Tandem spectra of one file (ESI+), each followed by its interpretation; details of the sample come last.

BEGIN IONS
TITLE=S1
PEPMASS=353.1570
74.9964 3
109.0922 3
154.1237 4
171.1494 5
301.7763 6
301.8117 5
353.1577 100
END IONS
Ion formula C16H26NaO7+; adduct and structure open. Another ion of the same compound would help confirm this. It comes off at 647 s. CE 40.

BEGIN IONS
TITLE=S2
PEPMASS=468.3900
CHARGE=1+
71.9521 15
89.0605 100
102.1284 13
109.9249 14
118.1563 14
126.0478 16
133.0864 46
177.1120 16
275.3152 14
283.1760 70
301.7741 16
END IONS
Likely formula C24H50O7 ([M+NH4]+, ion C24H54NO7+). Class: Organooxygen compounds. It comes off at 647 s. CE 40.
Ranked candidates for C24H50O7 [M+NH4]+: Hexaethylene glycol monododecyl ether, CCCCCCCCCCCCOCCOCCOCCOCCOCCOCCO 0.14; CCCCCCCCCCC(C)OCCOCCOCCOCCOCCOCCO (in silico) 0.10; CC(C)CC(C)CC(CC(C)C)OCCOCCOCCOCCOCCOCCO 0.05; something else 0.71
Peaks: 283.1760 C12H27O7+

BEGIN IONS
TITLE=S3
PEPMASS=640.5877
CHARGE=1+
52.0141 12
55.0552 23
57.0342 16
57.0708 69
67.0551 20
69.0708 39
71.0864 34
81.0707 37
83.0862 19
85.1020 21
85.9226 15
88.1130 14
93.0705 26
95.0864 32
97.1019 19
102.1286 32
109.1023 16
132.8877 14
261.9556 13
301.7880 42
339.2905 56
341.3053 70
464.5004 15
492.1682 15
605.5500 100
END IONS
Tentative composition C39H78NO5+. Class: Glycerolipids. It comes off at 648 s. CE 40.
Peaks: 55.0552 C4H7+; 57.0342 C3H5O+; 57.0708 C4H9+; 67.0551 C5H7+; 69.0708 C5H9+; 71.0864 C5H11+; 81.0707 C6H9+; 83.0862 C6H11+; 85.1020 C6H13+; 93.0705 C7H9+; 95.0864 C7H11+; 97.1019 C7H13+; 109.1023 C8H13+; 339.2905 C21H39O3+

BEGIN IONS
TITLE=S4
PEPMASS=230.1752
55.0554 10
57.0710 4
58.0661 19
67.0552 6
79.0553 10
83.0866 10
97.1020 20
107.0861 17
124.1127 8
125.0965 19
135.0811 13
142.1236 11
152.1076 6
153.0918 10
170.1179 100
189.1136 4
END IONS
Likely formula C12H23NO3 ([M+H]+, ion C12H24NO3+). Class: Fatty Acyls. It comes off at 648 s. CE 40.
Peaks: 55.0554 C4H7+; 57.0710 C4H9+; 58.0661 C3H8N+; 67.0552 C5H7+; 79.0553 C6H7+; 83.0866 C6H11+; 97.1020 C7H13+; 107.0861 C8H11+; 124.1127 C8H14N+; 125.0965 C8H13O+; 135.0811 C9H11O+; 142.1236 C8H16NO+; 152.1076 C9H14NO+; 153.0918 C9H13O2+; 170.1179 C9H16NO2+

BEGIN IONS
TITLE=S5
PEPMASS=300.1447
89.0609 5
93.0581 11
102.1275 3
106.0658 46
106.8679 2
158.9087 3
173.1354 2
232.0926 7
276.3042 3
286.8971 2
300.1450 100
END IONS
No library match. Formula candidates: C14H22NO6+ 0.38. By mass alone: 106.0658 C7H8N+. It comes off at 649 s. CE 40.

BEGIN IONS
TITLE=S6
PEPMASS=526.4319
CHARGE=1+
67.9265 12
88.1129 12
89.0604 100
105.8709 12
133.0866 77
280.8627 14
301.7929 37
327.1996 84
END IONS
Likely formula C27H56O8 ([M+NH4]+, ion C27H60NO8+). Class: Organooxygen compounds. A better scan would help confirm this. It comes off at 650 s. CE 40.
Ranked candidates for C27H56O8 [M+NH4]+: CCCCCCCCCCCCCOCCOCCOCCOCCOCCOCCOCCO 0.17; CCCCCCCCCCCC(C)OCCOCCOCCOCCOCCOCCOCCO (in silico) 0.09; something else 0.74

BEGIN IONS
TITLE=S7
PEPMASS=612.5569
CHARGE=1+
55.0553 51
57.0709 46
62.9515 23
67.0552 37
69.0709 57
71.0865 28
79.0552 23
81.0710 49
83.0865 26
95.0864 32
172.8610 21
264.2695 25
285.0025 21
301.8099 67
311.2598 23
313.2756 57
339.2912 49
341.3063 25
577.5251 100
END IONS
Ion formula C37H74NO5+; adduct and structure open. Class: Glycerolipids. It comes off at 654 s. CE 40.
Peaks: 55.0553 C4H7+; 57.0709 C4H9+; 67.0552 C5H7+; 69.0709 C5H9+; 71.0865 C5H11+; 79.0552 C6H7+; 81.0710 C6H9+; 83.0865 C6H11+; 95.0864 C7H11+; 264.2695 C18H34N+; 311.2598 C19H35O3+; 313.2756 C19H37O3+; 339.2912 C21H39O3+; 341.3063 C21H41O3+

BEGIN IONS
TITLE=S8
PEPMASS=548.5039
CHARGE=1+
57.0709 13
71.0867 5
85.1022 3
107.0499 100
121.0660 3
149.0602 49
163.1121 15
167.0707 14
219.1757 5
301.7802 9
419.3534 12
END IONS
[M+NH4]+ of C35H62O3; probably Irganox 1076, CCCCCCCCCCCCCCCCCCOC(=O)CCc1cc(C(C)(C)C)c(O)c(C(C)(C)C)c1 or a near isomer. Class: Fatty Acyls. It comes off at 656 s. CE 40.
Ranked candidates for C35H62O3 [M+NH4]+: Irganox 1076, CCCCCCCCCCCCCCCCCCOC(=O)CCc1cc(C(C)(C)C)c(O)c(C(C)(C)C)c1 0.82; something else 0.18
Peaks: 57.0709 C4H9+; 71.0867 C5H11+; 107.0499 C7H7O+; 149.0602 C9H9O2+; 163.1121 C11H15O+; 167.0707 C9H11O3+; 219.1757 C15H23O+; 419.3534 C27H47O3+

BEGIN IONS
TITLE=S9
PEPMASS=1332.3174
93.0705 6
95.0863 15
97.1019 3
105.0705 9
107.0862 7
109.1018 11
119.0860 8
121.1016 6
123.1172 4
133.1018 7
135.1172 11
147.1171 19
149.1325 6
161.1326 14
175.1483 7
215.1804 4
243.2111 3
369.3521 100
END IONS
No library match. Formula: undetermined. By mass alone: 133.1018 C10H13+, 121.1016 C9H13+, 119.0860 C9H11+, 109.1018 C8H13+, 107.0862 C8H11+, 105.0705 C8H9+, 95.0863 C7H11+, 93.0705 C7H9+. It comes off at 657 s. CE 40.

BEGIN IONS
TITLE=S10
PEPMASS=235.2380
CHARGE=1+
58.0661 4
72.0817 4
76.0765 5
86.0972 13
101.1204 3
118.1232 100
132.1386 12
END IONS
Tentative composition C12H31N2O2+. It comes off at 657 s. CE 40.
Peaks: 58.0661 C3H8N+; 72.0817 C4H10N+; 76.0765 C3H10NO+; 86.0972 C5H12N+; 118.1232 C6H16NO+; 132.1386 C7H18NO+

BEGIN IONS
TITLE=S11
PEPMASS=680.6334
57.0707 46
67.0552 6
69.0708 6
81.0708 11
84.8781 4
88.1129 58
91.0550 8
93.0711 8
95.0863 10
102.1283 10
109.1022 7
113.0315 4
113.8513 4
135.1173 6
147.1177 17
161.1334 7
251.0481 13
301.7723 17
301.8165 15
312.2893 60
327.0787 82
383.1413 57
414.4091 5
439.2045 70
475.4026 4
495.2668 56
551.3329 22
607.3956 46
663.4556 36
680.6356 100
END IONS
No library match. Formula: undetermined. By mass alone: 161.1334 C12H17+, 147.1177 C11H15+, 135.1173 C10H15+, 109.1022 C8H13+, 102.1283 C6H16N+, 95.0863 C7H11+, 91.0550 C7H7+, 88.1129 C5H14N+, 81.0708 C6H9+, 69.0708 C5H9+, 67.0552 C5H7+, 57.0707 C4H9+. The spectrum may be mixed. It comes off at 657 s. CE 40.

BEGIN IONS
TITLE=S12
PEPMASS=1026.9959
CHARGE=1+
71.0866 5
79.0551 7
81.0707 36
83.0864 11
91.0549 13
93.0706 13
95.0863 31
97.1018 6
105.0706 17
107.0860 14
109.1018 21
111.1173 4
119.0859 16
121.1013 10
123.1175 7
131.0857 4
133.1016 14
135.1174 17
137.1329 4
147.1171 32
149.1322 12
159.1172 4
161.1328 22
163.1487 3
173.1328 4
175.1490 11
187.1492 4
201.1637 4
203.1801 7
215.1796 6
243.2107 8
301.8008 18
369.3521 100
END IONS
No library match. Formula: undetermined. By mass alone: 135.1174 C10H15+, 133.1016 C10H13+, 123.1175 C9H15+, 119.0859 C9H11+, 109.1018 C8H13+, 107.0860 C8H11+, 105.0706 C8H9+, 97.1018 C7H13+, 95.0863 C7H11+, 93.0706 C7H9+, 91.0549 C7H7+, 83.0864 C6H11+, 81.0707 C6H9+, 79.0551 C6H7+. It comes off at 657 s. CE 40.

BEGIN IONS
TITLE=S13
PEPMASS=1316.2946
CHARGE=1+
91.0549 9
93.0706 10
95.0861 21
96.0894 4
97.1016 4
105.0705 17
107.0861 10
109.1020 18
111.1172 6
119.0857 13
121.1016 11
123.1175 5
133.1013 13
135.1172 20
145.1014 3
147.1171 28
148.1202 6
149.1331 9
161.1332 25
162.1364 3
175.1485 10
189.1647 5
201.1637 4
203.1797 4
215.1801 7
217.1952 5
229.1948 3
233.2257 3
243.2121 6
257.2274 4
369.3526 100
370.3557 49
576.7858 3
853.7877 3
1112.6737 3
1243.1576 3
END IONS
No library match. Formula: undetermined. By mass alone: 161.1332 C12H17+, 149.1331 C11H17+, 121.1016 C9H13+, 111.1172 C8H15+, 109.1020 C8H13+, 107.0861 C8H11+, 105.0705 C8H9+, 95.0861 C7H11+, 93.0706 C7H9+, 91.0549 C7H7+. It comes off at 657 s. CE 40.

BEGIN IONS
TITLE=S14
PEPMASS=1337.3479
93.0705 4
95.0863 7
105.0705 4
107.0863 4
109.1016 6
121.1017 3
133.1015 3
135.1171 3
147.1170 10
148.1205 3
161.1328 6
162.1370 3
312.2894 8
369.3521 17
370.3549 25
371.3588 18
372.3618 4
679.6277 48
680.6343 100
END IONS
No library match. Formula: undetermined. By mass alone: 109.1016 C8H13+, 95.0863 C7H11+. It comes off at 658 s. CE 40.

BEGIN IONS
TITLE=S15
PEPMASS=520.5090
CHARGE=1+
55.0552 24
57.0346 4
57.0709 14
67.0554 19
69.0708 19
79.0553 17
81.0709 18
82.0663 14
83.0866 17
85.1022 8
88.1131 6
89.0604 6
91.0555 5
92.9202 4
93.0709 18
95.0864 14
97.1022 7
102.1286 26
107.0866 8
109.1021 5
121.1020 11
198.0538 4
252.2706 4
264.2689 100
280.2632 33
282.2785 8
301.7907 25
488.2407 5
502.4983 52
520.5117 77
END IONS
Ion formula C34H66NO2+; adduct and structure open. It comes off at 659 s. CE 40.
Peaks: 55.0552 C4H7+; 57.0346 C3H5O+; 57.0709 C4H9+; 67.0554 C5H7+; 69.0708 C5H9+; 79.0553 C6H7+; 81.0709 C6H9+; 82.0663 C5H8N+; 83.0866 C6H11+; 85.1022 C6H13+; 88.1131 C5H14N+; 91.0555 C7H7+; 93.0709 C7H9+; 95.0864 C7H11+; 97.1022 C7H13+; 102.1286 C6H16N+; 107.0866 C8H11+; 109.1021 C8H13+; 121.1020 C9H13+; 252.2706 C17H34N+; 520.5117 precursor

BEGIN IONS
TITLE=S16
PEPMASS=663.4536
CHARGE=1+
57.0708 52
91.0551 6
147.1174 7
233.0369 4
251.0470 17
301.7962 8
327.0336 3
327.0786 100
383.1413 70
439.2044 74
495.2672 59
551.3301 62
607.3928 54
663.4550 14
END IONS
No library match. Formula candidates: C44H59N2O3+ 0.10. By mass alone: 147.1174 C11H15+, 91.0551 C7H7+. It comes off at 660 s. CE 40.

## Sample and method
Instrument: Thermo Q Exactive HF hybrid Orbitrap
Run type: blank
Project: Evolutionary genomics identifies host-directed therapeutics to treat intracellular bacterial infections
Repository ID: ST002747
